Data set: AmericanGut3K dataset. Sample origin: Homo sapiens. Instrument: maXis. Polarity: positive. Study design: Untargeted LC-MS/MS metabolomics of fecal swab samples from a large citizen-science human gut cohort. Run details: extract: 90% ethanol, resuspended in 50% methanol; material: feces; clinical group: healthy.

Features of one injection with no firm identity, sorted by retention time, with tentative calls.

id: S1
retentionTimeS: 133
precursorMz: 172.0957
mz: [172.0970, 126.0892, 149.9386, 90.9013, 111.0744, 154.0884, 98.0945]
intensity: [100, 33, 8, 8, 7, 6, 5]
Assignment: Ion formula C8H14NO3+; adduct and structure open. A better scan would help confirm this.

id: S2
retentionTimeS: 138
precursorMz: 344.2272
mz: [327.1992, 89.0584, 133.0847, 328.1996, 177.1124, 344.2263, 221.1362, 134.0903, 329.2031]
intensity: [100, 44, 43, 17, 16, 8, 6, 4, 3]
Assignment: Likely heptaethylene glycol, OCCOCCOCCOCCOCCOCCOCCO (C14H30O8, [M+NH4]+). A better scan would help confirm this.
Candidates for C14H30O8 [M+NH4]+, with the chance of each: heptaethylene glycol, OCCOCCOCCOCCOCCOCCOCCO 89%; something else 11%
Fragment ions: 344.2263 C14H34NO8+ (precursor); 327.1992 C14H31O8+ (NH3 lost); 133.0847 C6H13O3+ (*CCOCCOCCO)

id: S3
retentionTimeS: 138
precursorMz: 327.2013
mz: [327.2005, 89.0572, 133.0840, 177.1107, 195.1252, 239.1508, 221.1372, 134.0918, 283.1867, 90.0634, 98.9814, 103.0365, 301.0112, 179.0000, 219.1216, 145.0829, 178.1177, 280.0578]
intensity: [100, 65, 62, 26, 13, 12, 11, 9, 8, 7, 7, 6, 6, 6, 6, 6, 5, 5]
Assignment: Tentative composition C14H31O8+. A better scan would help confirm this.

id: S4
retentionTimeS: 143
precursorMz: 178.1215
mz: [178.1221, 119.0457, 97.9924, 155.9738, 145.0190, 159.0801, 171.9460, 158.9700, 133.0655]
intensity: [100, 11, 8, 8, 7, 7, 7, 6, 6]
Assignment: Tentative composition C11H16NO+. A better scan would help confirm this.

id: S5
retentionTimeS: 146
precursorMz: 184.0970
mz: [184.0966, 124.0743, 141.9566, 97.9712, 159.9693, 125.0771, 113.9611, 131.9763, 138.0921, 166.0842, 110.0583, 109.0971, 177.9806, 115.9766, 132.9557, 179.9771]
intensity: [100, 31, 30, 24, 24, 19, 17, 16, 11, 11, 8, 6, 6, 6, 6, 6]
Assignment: Ion formula C9H14NO3+; adduct and structure open. A better scan would help confirm this.

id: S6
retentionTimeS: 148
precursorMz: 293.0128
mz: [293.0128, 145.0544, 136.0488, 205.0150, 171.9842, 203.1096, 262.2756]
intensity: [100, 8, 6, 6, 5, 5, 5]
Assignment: Tentative composition C9H10N4NaO2S2+. This ion alone may not settle the call.

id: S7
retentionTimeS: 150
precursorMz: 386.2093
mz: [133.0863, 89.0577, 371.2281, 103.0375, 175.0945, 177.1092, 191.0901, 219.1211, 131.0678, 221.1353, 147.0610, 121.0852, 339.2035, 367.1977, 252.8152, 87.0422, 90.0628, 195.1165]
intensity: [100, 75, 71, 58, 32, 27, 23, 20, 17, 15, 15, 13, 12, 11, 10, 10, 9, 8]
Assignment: Probably not a sample metabolite as such: magnesium adduct ion, MgC13H34N2O9+.

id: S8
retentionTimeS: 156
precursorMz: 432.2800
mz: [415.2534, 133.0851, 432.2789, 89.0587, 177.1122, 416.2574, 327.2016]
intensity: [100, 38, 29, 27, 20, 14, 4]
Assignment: Likely Nonaethylene glycol, OCCOCCOCCOCCOCCOCCOCCOCCOCCO (C18H38O10, [M+NH4]+). Class: Organooxygen compounds.
Candidates for C18H38O10 [M+NH4]+, with the chance of each: Nonaethylene glycol, OCCOCCOCCOCCOCCOCCOCCOCCOCCO 87%; something else 13%
Fragment ions: 432.2789 C18H42NO10+ (precursor); 415.2534 C18H39O10+ (NH3 lost); 327.2016 C14H31O8+ (*OCCOCCOCCOCCOCCOCCOCCO); 133.0851 C6H13O3+ (*CCOCCOCCO); 89.0587 C4H9O2+ (*CCOCCO)

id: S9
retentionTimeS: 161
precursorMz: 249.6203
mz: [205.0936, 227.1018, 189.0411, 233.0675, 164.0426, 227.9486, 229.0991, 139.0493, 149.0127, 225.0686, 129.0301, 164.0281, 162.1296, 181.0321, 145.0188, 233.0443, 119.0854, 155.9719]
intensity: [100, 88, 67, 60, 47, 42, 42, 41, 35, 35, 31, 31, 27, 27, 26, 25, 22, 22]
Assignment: No formula scored well. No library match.

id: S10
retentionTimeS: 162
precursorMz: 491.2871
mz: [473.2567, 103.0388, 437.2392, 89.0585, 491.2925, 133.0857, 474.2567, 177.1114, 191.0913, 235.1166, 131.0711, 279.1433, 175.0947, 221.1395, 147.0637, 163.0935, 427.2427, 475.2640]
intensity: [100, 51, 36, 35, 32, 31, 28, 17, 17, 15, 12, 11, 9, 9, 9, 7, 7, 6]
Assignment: By mass alone: 103.0388 C4H7O3+, 89.0585 C4H9O2+. Possible markers: 89.0585 (polyethylene glycol unit). No formula scored well. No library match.

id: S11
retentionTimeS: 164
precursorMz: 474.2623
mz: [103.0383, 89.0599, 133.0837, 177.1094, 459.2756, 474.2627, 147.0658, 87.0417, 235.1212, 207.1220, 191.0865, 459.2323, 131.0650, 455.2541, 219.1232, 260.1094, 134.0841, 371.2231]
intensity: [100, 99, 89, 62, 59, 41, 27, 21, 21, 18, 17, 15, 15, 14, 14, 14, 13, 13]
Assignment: By mass alone: 103.0383 C4H7O3+, 89.0599 C4H9O2+. Possible markers: 89.0599 (polyethylene glycol unit). No formula scored well. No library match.

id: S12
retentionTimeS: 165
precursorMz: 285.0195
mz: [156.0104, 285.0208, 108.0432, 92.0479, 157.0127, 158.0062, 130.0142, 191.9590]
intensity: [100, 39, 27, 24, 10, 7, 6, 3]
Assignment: Likely Sulfachloropyridazine, Nc1ccc(S(=O)(=O)Nc2ccc(Cl)nn2)cc1 or a close isomer (C10H9ClN4O2S, [M+H]+). A better scan would help confirm this.
Candidates for C10H9ClN4O2S [M+H]+, with the chance of each: Sulfaclozine, Nc1ccc(S(=O)(=O)Nc2cncc(Cl)n2)cc1 30%; Sulfachloropyridazine, Nc1ccc(S(=O)(=O)Nc2ccc(Cl)nn2)cc1 23%; sulfachlorpyrazine, Nc1ccc(S(=O)(=O)Nc2cnc(Cl)cn2)cc1 3%; something else 44%
Fragment ions: 285.0208 C10H10ClN4O2S+ (precursor); 156.0104 C6H6NO2S+ (C4H4ClN3 lost)

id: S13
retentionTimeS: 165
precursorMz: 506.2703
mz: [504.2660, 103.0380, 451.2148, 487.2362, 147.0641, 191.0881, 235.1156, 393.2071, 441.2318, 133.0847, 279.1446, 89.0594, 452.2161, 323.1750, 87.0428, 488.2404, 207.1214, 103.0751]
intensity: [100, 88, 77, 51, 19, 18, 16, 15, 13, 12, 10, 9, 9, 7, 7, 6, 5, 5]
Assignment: By mass alone: 103.0380 C4H7O3+, 89.0594 C4H9O2+, 87.0428 C4H7O2+. No formula scored well. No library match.

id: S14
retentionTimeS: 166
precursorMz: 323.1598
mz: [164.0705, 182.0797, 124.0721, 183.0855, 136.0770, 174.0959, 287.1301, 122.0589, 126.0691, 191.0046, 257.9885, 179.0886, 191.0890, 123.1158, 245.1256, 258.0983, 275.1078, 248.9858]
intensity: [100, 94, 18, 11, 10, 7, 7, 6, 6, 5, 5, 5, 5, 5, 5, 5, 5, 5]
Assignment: Tentative composition C16H23N2O5+. A better scan would help confirm this.
Fragment ions: 182.0797 C9H12NO3+ (C7H11NO2 lost); 164.0705 C9H10NO2+ (C7H13NO3 lost); 123.1158 C9H15+; 122.0589 C7H8NO+

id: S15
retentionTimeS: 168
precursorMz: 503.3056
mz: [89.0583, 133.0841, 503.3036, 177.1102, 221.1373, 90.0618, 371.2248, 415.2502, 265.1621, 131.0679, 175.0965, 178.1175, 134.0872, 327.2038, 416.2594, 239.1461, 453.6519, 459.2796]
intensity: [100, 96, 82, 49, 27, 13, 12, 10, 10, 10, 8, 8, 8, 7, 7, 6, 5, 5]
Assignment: Ion formula C22H47O12+; adduct and structure open. A better scan would help confirm this.

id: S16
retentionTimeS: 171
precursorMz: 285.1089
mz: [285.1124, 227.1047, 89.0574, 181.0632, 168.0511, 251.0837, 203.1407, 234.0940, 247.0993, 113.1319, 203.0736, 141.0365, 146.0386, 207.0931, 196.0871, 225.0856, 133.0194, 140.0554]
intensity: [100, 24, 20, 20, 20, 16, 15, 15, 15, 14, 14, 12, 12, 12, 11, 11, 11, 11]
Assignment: By mass alone: 113.1319 C8H17+. No formula scored well. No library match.

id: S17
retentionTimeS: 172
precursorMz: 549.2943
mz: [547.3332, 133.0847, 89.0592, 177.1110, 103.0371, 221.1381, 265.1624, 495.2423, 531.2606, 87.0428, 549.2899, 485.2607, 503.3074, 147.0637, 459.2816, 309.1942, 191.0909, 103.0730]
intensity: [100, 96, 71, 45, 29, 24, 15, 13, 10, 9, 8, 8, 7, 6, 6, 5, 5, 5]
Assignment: By mass alone: 89.0592 C4H9O2+, 87.0428 C4H7O2+. Possible markers: 89.0592 (polyethylene glycol unit). No formula scored well. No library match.

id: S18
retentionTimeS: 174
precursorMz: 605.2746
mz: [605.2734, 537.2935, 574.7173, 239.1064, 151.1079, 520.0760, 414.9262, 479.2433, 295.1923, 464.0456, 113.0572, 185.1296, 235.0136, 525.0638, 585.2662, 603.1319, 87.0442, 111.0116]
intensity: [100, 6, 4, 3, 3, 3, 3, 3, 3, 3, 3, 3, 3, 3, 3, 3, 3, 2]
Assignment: Neutral losses: HF to 585.2662. By mass alone: 87.0442 C4H7O2+. No formula scored well. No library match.

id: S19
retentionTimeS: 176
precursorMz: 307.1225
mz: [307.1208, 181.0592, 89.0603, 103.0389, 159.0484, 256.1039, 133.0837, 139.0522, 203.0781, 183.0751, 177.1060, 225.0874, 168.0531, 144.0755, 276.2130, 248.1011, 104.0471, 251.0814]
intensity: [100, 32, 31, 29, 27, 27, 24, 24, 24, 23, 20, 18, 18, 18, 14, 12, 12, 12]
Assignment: By mass alone: 144.0755 C5H10N3O2+, 103.0389 C4H7O3+, 89.0603 C4H9O2+. Possible markers: 89.0603 (polyethylene glycol unit). No formula scored well. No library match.

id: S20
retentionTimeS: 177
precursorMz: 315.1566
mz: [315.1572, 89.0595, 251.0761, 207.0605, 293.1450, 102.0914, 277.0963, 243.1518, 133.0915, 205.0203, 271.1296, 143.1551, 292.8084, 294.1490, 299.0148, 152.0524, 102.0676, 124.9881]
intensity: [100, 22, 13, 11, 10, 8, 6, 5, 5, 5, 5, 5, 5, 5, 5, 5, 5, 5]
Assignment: Tentative composition C19H23O4+. A better scan would help confirm this.

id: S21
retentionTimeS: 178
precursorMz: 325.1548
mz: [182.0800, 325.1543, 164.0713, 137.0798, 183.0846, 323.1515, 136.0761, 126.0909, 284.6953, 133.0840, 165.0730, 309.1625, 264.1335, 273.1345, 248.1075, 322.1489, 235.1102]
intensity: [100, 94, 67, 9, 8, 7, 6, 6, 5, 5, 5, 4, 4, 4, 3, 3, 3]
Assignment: Ion C19H21N2O3+, likely [M+H]+ of C19H20N2O3; structure open. A better scan would help confirm this.
Fragment ions: 182.0800 C9H12NO3+ (C10H9N lost); 164.0713 C9H10NO2+ (C10H11NO lost); 136.0761 C8H10NO+ (C11H11NO2 lost); 126.0909 C7H12NO+ (C12H9NO2 lost)

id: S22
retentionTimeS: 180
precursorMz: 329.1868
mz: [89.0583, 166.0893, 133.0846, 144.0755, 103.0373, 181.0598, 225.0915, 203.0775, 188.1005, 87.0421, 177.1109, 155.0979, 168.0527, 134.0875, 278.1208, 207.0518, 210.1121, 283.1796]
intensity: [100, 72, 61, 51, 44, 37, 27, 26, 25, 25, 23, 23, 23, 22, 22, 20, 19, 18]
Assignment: Tentative composition C19H25N2O3+. A better scan would help confirm this.

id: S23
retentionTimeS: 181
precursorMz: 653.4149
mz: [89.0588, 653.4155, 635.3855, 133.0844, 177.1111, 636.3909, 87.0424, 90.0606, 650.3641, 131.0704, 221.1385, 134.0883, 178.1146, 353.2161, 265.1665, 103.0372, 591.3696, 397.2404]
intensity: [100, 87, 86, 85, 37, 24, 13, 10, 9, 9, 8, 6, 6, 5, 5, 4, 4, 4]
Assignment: By mass alone: 131.0704 C6H11O3+, 89.0588 C4H9O2+. Possible markers: 89.0588 (polyethylene glycol unit). No formula scored well. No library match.

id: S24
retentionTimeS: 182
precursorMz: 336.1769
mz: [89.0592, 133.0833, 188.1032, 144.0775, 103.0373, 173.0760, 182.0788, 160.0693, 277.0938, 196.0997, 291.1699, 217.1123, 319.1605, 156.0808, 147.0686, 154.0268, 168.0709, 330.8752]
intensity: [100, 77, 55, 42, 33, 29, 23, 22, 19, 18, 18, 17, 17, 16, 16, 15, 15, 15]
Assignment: By mass alone: 156.0808 C11H10N+, 89.0592 C4H9O2+. Possible markers: 89.0592 (polyethylene glycol unit). No formula scored well. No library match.

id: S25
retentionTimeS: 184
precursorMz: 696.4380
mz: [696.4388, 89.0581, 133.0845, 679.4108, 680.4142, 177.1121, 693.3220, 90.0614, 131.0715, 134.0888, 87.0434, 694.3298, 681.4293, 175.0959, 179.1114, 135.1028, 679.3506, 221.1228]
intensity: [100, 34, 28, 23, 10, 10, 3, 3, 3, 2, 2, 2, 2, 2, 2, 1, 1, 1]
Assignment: Tentative composition C30H66NO16+. A better scan would help confirm this.
